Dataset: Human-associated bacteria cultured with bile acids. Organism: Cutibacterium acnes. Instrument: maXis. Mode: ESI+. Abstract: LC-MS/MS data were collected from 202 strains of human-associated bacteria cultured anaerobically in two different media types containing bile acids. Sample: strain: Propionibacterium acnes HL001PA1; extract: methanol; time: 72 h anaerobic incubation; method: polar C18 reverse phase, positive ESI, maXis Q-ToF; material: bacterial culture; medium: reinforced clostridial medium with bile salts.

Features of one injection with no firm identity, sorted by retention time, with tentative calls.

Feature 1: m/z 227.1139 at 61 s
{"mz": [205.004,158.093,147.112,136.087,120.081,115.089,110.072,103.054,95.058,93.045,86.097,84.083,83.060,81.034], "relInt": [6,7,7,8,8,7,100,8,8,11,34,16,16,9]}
Likely formula C9H14N4O3 ([M+H]+, ion C9H15N4O3+). Estimated probability 0.72.
Possible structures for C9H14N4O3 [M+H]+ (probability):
  0.16 NCCC(=O)NC(Cc1ncc[nH]1)C(=O)O
  0.12 Alanylhistidine, CC(N)C(=O)NC(Cc1cnc[nH]1)C(=O)O
  0.07 Carnosine, NCCC(=O)NC(Cc1cnc[nH]1)C(=O)O
  0.65 not listed

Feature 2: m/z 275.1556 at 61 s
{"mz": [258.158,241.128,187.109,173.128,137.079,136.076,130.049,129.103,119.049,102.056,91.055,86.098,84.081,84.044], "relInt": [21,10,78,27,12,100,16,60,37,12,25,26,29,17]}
By mass alone: 102.056 C4H8NO2+, 91.055 C7H7+, 84.081 C5H10N+. Possible markers: 91.055 (benzyl or tropylium), 84.081 (lysine or pipecolate immonium).

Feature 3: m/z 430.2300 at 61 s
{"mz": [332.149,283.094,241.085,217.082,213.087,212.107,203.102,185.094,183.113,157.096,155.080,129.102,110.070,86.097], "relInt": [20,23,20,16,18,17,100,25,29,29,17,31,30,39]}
Likely formula C18H31N5O7 ([M+H]+, ion C18H32N5O7+). A better scan would help confirm this. Estimated probability 0.92.

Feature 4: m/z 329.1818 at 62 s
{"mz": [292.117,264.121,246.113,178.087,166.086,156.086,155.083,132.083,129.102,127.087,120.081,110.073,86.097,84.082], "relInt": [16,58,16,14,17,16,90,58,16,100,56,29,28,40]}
Ion formula probably C14H25N4O5+. A better scan would help confirm this. Estimated probability 0.83.

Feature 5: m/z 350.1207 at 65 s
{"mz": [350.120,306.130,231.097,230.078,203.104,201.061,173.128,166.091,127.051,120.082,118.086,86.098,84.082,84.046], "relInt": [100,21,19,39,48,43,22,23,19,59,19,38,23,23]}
Mass differences fit CO2 to 306.130. Ion formula probably C15H21NNaO7+. A better scan would help confirm this.

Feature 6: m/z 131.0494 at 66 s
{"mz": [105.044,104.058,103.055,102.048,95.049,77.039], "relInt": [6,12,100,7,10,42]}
Mass differences fit CO to 103.055. Composition C9H7O+; not identified further. A better scan would help confirm this. Estimated probability 0.98.

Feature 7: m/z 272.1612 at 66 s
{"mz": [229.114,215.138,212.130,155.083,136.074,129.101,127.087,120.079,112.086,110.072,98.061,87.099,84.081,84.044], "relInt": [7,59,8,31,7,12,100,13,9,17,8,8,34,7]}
[M+H]+ of C12H21N3O4; a weak lead is Gly-Pro-Val, CC(C)C(NC(=O)C1CCCN1C(=O)CN)C(=O)O or something close to it. Estimated probability 0.63.
Possible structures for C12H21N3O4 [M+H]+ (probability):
  0.63 Gly-Pro-Val, CC(C)C(NC(=O)C1CCCN1C(=O)CN)C(=O)O
  0.37 not listed

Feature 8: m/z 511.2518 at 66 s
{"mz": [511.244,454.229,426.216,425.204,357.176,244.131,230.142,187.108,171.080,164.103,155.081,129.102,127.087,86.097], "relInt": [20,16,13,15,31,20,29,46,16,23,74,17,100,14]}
[M+H]+ of C22H34N6O8; a weak lead is CC(NC(=O)C1CCCN1C(=O)CNC(=O)C1CC(O)CN1C(=O)C1CCCN1C(=O)CN)C(=O)O or something close to it. Estimated probability 0.64.
Possible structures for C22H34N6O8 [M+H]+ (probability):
  0.64 CC(NC(=O)C1CCCN1C(=O)CNC(=O)C1CC(O)CN1C(=O)C1CCCN1C(=O)CN)C(=O)O
  0.36 not listed

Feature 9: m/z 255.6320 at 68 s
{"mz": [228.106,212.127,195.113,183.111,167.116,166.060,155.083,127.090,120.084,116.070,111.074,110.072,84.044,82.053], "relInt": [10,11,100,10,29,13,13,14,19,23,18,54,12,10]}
Not annotated.

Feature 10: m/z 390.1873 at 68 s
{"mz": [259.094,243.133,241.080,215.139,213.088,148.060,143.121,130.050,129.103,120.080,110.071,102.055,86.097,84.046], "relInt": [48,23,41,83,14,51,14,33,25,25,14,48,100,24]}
[M+H]+ of C16H27N3O8; a weak lead is Glu-Leu-Glu, CC(C)CC(NC(=O)C(N)CCC(=O)O)C(=O)NC(CCC(=O)O)C(=O)O or something close to it. Estimated probability 0.50.

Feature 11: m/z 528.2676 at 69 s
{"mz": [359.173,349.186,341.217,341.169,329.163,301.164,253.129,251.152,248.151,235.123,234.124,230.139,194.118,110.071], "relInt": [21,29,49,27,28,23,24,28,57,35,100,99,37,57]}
Likely formula C23H37N5O9 ([M+H]+, ion C23H38N5O9+). A better scan would help confirm this. Estimated probability 0.75.
Possible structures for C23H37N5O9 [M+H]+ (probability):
  0.12 CC(C)CC(NCC(=O)C(O)C(O)C(O)CO)C(=O)NC(Cc1cnc[nH]1)C(=O)N1CCCC1C(=O)O (in silico)
  0.88 not listed

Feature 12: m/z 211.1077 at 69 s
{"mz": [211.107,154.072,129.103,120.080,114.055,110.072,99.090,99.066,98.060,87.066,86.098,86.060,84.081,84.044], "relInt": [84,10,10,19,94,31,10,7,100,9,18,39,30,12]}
[M+H]+ of C10H14N2O3; a weak lead is Cyclic-Pro-hyp, O=C1C2CC(O)CN2C(=O)C2CCCN12 or something close to it. Estimated probability 0.60.
Possible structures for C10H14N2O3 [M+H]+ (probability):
  0.60 Cyclic-Pro-hyp, O=C1C2CC(O)CN2C(=O)C2CCCN12
  0.40 not listed

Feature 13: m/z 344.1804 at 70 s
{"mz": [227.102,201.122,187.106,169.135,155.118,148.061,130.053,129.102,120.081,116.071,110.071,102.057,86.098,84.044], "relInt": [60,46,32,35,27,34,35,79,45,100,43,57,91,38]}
[M+H]+ of C15H25N3O6; a weak lead is Val-Glu-Pro, CC(C)C(N)C(=O)NC(CCC(=O)O)C(=O)N1CCCC1C(=O)O or something close to it. A better scan would help confirm this. Estimated probability 0.50.
Possible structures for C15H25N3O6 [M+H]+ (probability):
  0.50 Val-Glu-Pro, CC(C)C(N)C(=O)NC(CCC(=O)O)C(=O)N1CCCC1C(=O)O
  0.05 Glu-Val-Pro, CC(C)C(NC(=O)C(N)CCC(=O)O)C(=O)N1CCCC1C(=O)O
  0.45 not listed

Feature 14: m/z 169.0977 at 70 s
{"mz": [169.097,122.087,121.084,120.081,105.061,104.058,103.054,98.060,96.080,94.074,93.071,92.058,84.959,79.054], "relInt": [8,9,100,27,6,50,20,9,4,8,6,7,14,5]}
Ion formula probably C8H13N2O2+. Some main peaks are unassigned, so the spectrum may be mixed.

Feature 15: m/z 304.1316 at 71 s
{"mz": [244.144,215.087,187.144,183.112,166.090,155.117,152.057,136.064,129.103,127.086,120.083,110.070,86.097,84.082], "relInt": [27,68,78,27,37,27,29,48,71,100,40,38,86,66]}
Ion formula probably C12H22N3O4S+. A better scan would help confirm this. Estimated probability 0.71.
Possible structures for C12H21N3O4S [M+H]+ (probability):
  0.12 Gly-Pro-Met, CSCCC(NC(=O)C1CCCN1C(=O)CN)C(=O)O
  0.88 not listed

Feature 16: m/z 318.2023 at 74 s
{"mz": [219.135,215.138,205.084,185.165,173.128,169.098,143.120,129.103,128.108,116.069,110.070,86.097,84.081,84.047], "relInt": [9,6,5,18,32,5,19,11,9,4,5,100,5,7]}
Likely formula C14H27N3O5 ([M+H]+, ion C14H28N3O5+). Estimated probability 0.86.
Possible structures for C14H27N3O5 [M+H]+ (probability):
  0.07 Val-Leu-Ser, CC(C)CC(NC(=O)C(N)C(C)C)C(=O)NC(CO)C(=O)O
  0.04 Leu-Ser-Val, CC(C)CC(N)C(=O)NC(CO)C(=O)NC(C(=O)O)C(C)C
  0.04 Ser-Leu-Val, CC(C)CC(NC(=O)C(N)CO)C(=O)NC(C(=O)O)C(C)C
  0.03 Val-Ile-Ser, CCC(C)C(NC(=O)C(N)C(C)C)C(=O)NC(CO)C(=O)O
  0.82 not listed

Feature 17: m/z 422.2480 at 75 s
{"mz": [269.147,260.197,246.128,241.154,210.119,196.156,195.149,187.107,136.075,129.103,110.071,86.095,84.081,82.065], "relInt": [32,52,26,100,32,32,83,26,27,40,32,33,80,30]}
Mass differences fit C6H10O5 to 260.197. Ion formula probably C18H36N3O8+. A better scan would help confirm this. Estimated probability 0.72.

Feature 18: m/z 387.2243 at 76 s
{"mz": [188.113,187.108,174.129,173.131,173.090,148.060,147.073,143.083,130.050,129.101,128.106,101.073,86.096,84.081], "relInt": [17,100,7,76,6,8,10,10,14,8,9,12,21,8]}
Ion formula probably C17H31N4O6+. Estimated probability 0.67.

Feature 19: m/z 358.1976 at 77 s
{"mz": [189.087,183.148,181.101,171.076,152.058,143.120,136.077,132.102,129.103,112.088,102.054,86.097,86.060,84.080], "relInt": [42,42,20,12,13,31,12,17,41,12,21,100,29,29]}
Ion formula probably C16H28N3O6+. Estimated probability 0.52.

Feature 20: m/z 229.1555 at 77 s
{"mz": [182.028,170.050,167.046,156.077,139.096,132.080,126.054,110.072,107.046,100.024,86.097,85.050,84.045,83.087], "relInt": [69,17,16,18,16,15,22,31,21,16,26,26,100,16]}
Composition C11H21N2O3+; not identified further. A better scan would help confirm this. Some main peaks are unassigned, so the spectrum may be mixed.

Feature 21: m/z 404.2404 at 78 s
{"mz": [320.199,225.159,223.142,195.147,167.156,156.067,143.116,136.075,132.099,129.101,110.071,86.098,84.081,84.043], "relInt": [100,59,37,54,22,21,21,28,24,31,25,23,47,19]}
Composition C18H34N3O7+; not identified further. A better scan would help confirm this.

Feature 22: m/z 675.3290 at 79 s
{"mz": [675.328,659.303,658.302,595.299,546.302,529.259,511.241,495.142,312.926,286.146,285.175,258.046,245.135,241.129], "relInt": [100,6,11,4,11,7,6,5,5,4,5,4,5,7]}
Mass differences fit NH3 to 658.302. Likely formula C27H46N8O12 ([M+H]+, ion C27H47N8O12+). A better scan would help confirm this. Estimated probability 0.76.
Possible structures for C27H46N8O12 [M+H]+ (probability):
  0.12 CC(C)CC(NC(=O)C(CCC(=O)O)NC(=O)C(N)CCCN=C(N)N)C(=O)NC(CCC(=O)O)C(=O)NC(CCC(=O)O)C(=O)O
  0.03 CCC(C)C(NC(=O)C(CCC(=O)O)NC(=O)C(N)CCCNC(=N)N)C(=O)NC(CCC(=O)O)C(=O)NC(CCC(=O)O)C(=O)O (in silico)
  0.85 not listed

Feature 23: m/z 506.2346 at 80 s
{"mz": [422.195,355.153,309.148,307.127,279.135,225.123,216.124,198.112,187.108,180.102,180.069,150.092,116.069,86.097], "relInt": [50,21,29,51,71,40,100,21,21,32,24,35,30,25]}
Likely formula C21H35N3O11 ([M+H]+, ion C21H36N3O11+). Estimated probability 0.72.
Possible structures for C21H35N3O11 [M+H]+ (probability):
  0.13 CC(C)C(NCC(=O)C(O)C(O)C(O)CO)C(=O)NC(CCC(=O)O)C(=O)N1CCCC1C(=O)O (in silico)
  0.87 not listed

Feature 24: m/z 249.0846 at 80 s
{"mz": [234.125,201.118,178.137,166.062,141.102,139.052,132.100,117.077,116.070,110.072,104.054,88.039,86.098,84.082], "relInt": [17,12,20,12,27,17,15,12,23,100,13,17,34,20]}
Likely formula C10H14N2O4 ([M+Na]+, ion C10H14N2NaO4+). A better scan would help confirm this. Estimated probability 0.70.
Possible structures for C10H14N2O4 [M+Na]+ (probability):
  0.24 Carbidopa, CC(Cc1ccc(O)c(O)c1)(NN)C(=O)O
  0.07 Porphobilinogen, NCc1[nH]cc(CCC(=O)O)c1CC(=O)O
  0.69 not listed

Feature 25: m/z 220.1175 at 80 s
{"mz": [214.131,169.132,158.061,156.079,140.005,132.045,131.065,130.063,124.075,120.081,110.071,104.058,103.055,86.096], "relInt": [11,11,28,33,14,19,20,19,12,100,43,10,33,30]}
Composition C9H18NO5+; not identified further. A better scan would help confirm this. Estimated probability 0.92.
Possible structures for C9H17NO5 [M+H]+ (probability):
  0.21 pantothenic acid, CC(C)(CO)C(O)C(=O)NCCC(=O)O
  0.79 not listed

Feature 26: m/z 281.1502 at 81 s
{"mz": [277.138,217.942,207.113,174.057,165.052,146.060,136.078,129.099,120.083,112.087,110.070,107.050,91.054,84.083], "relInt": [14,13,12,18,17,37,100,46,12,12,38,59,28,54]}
Composition C14H21N2O4+; not identified further. A better scan would help confirm this.

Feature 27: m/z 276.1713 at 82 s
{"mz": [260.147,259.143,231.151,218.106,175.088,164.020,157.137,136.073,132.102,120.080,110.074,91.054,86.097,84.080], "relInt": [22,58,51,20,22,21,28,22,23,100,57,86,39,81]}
Mass differences fit CH3NO to 231.151. Likely formula C15H21N3O2 ([M+H]+, ion C15H22N3O2+).

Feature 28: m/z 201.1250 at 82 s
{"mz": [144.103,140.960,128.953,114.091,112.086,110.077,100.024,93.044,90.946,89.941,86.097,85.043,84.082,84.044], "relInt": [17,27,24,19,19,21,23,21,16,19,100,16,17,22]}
By mass alone: 86.097 C5H12N+. Possible markers: 86.097 (leucine or isoleucine immonium).

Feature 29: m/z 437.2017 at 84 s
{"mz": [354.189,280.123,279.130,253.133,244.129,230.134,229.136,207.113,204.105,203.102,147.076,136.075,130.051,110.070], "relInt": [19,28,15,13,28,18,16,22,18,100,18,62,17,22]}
Ion formula probably C20H29N4O7+. A better scan would help confirm this. Estimated probability 0.76.
